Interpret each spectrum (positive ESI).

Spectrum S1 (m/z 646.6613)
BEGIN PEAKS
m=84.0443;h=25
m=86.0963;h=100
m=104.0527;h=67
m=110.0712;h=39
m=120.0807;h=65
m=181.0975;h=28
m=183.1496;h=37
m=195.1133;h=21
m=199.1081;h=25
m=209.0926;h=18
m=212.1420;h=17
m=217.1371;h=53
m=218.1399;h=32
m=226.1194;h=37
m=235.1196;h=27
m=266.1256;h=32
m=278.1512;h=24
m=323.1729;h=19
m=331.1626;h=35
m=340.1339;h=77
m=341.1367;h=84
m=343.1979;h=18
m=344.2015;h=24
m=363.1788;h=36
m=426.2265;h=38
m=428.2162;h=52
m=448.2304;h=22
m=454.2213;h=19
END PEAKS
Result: Low-mass fragments fit 120.0807 C8H10N+, 110.0712 C5H8N3+, 86.0963 C5H12N+, 84.0443 C4H6NO+. Commonly read as 120.0807 (phenylalanine immonium), 110.0712 (histidine immonium), 86.0963 (leucine or isoleucine immonium), though other structures fit. No formula scored well. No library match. Retention time: 249 s.

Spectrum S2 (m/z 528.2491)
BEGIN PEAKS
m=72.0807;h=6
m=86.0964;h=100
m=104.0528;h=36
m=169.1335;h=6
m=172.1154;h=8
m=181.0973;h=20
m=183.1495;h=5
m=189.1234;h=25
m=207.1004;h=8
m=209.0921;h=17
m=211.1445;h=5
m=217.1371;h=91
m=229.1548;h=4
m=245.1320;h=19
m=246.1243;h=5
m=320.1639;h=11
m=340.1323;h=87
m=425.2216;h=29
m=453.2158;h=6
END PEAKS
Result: Low-mass fragments fit 169.1335 C9H17N2O+, 86.0964 C5H12N+, 72.0807 C4H10N+. Commonly read as 86.0964 (leucine or isoleucine immonium), though other structures fit. Ranked ion formulas (unconfirmed): C23H38N5O7S+ (score 0.16, explains 100%). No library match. Retention time: 250 s.

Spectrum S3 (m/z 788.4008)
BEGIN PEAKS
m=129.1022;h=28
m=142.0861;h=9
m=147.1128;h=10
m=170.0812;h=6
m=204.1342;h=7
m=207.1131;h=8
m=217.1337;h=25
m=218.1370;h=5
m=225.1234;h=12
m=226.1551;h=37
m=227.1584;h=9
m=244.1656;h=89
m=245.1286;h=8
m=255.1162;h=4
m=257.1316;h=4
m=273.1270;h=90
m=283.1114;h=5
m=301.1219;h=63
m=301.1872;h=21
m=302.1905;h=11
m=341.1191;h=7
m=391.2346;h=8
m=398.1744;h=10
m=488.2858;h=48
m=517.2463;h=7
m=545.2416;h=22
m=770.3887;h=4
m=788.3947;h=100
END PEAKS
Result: Low-mass fragments fit 170.0812 C8H12NO3+, 147.1128 C6H15N2O2+, 142.0861 C7H12NO2+, 129.1022 C6H13N2O+. No formula scored well. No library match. Retention time: 251 s.

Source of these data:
Source: Escherichia coli
MS platform: Orbitrap ID-X
Study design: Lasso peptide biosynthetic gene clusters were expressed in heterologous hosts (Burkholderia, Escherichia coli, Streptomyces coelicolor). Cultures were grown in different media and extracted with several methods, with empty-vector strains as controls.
Run details: extract: XAD resin; medium: LB; method: Orbitrap ID-X LC-MS/MS
Data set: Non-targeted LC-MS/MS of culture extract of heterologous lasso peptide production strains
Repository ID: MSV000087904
